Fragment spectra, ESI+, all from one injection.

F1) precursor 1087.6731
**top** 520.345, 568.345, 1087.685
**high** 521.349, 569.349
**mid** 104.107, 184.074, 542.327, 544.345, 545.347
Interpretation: Ion formula probably C56H101N2O14P2+. This scan alone may not settle the call. Some main peaks are unassigned, so the spectrum may be mixed. Observed at 6.4 min.

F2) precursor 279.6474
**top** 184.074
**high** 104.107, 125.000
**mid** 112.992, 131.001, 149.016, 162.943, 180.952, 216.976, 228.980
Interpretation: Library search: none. No formula scored well. Observed at 6.4 min.

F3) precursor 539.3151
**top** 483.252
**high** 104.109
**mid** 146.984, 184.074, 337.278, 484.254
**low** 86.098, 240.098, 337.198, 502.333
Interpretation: Ion formula probably C24H48N2O9P+. Another ion of the same compound would help confirm this. Confidence 0.72. Observed at 6.5 min.
Peak assignments: 483.252: C20H40N2O9P+ (loss of C4H8) | 240.098: C8H19NO5P+ | 184.074: C5H15NO4P+ | 146.984: C4H4O4P+ | 104.109: C5H14NO+ | 86.098: C5H12N+

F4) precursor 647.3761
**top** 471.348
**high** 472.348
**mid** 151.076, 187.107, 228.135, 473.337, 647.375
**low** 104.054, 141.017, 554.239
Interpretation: C34H56NaO10+; most likely C34H56O10 as [M+Na]+. No structure assigned. Confidence 0.82. Observed at 6.5 min.
Peak assignments: 647.375: C34H56NaO10+ precursor | 151.076: C9H11O2+

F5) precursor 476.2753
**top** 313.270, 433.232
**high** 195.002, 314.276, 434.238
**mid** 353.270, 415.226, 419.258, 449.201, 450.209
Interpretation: Tentatively the lipid LPE 16:0 (C21H44NO7P, [M+Na]+). Confidence 0.65. Observed at 6.6 min.
Peak assignments: 433.232: C19H39NaO7P+ (loss of C2H5N) | 415.226: C19H37NaO6P+ (loss of C2H7NO)

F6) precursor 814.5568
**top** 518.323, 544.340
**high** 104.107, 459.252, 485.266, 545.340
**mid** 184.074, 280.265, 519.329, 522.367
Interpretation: Ion formula probably C44H81NO10P+. Confidence 0.54. Observed at 6.8 min.
Peak assignments: 544.340: C28H51NO7P+ | 518.323: C26H49NO7P+ | 485.266: C25H42O7P+ | 459.252: C23H40O7P+ | 280.265: C18H34NO+ | 184.074: C5H15NO4P+ | 104.107: C5H14NO+

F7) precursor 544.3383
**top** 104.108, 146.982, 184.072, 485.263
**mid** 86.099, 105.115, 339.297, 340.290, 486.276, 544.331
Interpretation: Ion formula probably C28H51NO7P+. This scan alone may not settle the call. Confidence 0.78. Observed at 6.9 min.
Peak assignments: 485.263: C25H42O7P+ (loss of C3H9N) | 184.072: C5H15NO4P+ | 104.108: C5H14NO+ | 86.099: C5H12N+

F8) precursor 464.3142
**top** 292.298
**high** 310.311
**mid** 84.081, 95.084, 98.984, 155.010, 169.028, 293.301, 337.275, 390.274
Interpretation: Tentatively the lipid LPE O-18:2 (C23H46NO6P, [M+H]+). Confidence 0.56. Observed at 6.9 min.
Peak assignments: 390.274: C20H41NO4P+ (loss of C3H6O2) | 337.275: C21H37O3+ | 310.311: C20H40NO+ | 292.298: C20H38N+ | 155.010: C3H8O5P+ | 98.984: H4O4P+ | 95.084: C7H11+ | 84.081: C5H10N+

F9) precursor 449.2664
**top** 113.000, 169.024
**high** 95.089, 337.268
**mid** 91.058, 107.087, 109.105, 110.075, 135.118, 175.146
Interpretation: [M+H]+ of C22H41O7P; a weak lead is CCCCCC=CCC=CCCCCCCCC(=O)OCC(O)COP(=O)(O)OC or something close to it. This scan alone may not settle the call. Confidence 0.51. Observed at 6.9 min.
Peak assignments: 135.118: C10H15+ | 113.000: CH6O4P+ | 107.087: C8H11+
Possible structures for C22H41O7P [M+H]+ (probability): 0.51 CCCCCC=CCC=CCCCCCCCC(=O)OCC(O)COP(=O)(O)OC | 0.49 none of these

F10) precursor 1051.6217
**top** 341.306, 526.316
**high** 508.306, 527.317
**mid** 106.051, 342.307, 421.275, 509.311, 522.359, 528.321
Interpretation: Composition C48H97N2O18P2+; not identified further. Observed at 7.0 min.

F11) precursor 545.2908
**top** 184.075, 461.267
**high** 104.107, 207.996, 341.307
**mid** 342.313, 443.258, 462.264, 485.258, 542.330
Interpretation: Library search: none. No formula scored well. By mass alone: 104.107 C5H14NO+. Often a marker: 104.107 (choline); isomers are possible. Observed at 7.1 min.

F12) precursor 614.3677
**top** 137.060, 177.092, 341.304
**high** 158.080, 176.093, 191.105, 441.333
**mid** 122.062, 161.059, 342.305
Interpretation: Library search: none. No formula scored well. Observed at 7.1 min.

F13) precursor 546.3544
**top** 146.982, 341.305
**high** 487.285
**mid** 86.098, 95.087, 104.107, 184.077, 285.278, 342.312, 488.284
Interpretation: Probably LPC 18:0, C26H54NO7P, as [M+Na]+. Confidence 0.76. Observed at 7.3 min.
Peak assignments: 487.285: C23H45NaO7P+ (loss of C3H9N) | 341.305: C21H41O3+ | 285.278: C18H37O2+ | 184.077: C12H10NO+ | 146.982: C2H5NaO4P+ | 104.107: C5H14NO+ | 95.087: C7H11+ | 86.098: C5H12N+

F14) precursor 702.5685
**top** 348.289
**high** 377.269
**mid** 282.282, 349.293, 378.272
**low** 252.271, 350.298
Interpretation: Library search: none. Formula candidates: C43H76NO6+, score 0.58. If C43H76NO6+: peaks explained: 377.269 C23H37O4+, 348.289 C22H38NO2+, 282.282 C18H36NO+. Observed at 7.9 min.

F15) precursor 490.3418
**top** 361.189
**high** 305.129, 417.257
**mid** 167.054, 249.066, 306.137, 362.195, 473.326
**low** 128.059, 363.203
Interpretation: Ion formula probably C29H49NO3P+. Another ion of the same compound would help confirm this. Some main peaks are unassigned, so the spectrum may be mixed. Observed at 9.5 min.

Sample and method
Organism: Mus musculus
Acquired on: maXis
Preparation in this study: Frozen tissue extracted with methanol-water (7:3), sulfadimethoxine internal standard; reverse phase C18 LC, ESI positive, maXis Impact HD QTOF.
Extract: methanol-water (7:3)
Treatment: gavage of Taurocholic acid
Health: healthy
Method: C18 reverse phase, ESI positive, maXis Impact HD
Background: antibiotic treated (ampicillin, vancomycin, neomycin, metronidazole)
Material: jejunum
Project: Antibiotic Mice All Tissue
